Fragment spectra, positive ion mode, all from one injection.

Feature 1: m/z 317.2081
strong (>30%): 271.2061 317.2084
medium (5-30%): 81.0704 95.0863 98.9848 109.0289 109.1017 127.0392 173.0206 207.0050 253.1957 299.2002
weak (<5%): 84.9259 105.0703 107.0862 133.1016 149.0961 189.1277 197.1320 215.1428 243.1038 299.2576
Ion formula probably C18H30NaO3+. Another ion of the same compound would help confirm this. Elutes at 9.2 min.

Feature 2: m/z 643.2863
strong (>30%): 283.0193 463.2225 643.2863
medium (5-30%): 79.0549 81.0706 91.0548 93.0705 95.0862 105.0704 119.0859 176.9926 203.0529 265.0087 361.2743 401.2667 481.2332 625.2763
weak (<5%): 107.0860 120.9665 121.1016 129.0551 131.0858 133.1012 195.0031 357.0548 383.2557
Peaks explained: 463.2225 C23H37NaO6P+, 283.0193 C6H13NaO9P+, 265.0087 C6H11NaO8P+, 176.9926 C3H7NaO5P+. Tentatively the lipid LPI 20:4 (C29H49O12P, [M+Na]+). (p = 0.50). Elutes at 9.0 min.

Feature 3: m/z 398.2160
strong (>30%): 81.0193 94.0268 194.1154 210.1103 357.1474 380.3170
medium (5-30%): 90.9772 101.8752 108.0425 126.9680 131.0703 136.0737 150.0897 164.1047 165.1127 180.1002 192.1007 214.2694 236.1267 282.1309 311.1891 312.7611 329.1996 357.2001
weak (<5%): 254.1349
Low-mass fragments fit 165.1127 C7H17O4+, 131.0703 C6H11O3+. Elutes at 9.3 min.

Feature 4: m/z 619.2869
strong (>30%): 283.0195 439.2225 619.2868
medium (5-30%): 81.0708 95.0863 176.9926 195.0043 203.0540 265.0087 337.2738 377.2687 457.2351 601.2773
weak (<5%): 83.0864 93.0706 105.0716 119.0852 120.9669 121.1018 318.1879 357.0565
Main product ions: 439.2225 C21H37NaO6P+, 337.2738 C21H37O3+, 283.0195 C6H13NaO9P+, 265.0087 C6H11NaO8P+. Tentatively the lipid LPI 18:2 (C27H49O12P, [M+Na]+). (p = 0.58). Elutes at 8.9 min.

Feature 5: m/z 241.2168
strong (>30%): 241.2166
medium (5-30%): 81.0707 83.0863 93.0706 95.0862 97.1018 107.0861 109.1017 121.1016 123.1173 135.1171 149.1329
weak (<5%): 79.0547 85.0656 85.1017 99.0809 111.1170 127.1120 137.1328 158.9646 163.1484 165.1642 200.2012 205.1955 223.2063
Fragments: 109.1017 C8H13+, 81.0707 C6H9+. Ion C15H29O2+, likely [M+H]+ of C15H28O2; structure open. (p = 0.89). Elutes at 9.2 min.

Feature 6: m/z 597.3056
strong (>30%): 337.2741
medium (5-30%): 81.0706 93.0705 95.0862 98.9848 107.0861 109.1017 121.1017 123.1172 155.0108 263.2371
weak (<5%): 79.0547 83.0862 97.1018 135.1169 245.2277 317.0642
Peaks explained: 337.2741 C21H37O3+, 155.0108 C3H8O5P+. Tentatively the lipid LPI 18:2 (C27H49O12P, [M+H]+). (p = 0.65). Elutes at 8.9 min.

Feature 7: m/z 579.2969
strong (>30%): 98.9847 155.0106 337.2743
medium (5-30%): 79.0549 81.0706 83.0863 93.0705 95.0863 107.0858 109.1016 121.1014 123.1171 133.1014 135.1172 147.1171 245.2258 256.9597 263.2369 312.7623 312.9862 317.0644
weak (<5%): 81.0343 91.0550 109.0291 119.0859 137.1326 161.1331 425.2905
Low-mass fragments fit 121.1014 C9H13+, 109.1016 C8H13+, 107.0858 C8H11+, 93.0705 C7H9+, 81.0706 C6H9+. Elutes at 8.9 min.

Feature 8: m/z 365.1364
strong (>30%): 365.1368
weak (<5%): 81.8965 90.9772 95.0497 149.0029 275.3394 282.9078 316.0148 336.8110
The ion is C20H22NaO5+. Another ion of the same compound would help confirm this. Elutes at 9.3 min.

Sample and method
Organism: Mus musculus
Acquired on: Q Exactive
Study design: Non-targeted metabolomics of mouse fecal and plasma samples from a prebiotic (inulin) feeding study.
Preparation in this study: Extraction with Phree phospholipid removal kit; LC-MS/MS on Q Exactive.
This injection: treatment: inulin prebiotic; material: plasma; extract: Phree phospholipid removal kit
Project: Plasma and Fecal Samples
Repository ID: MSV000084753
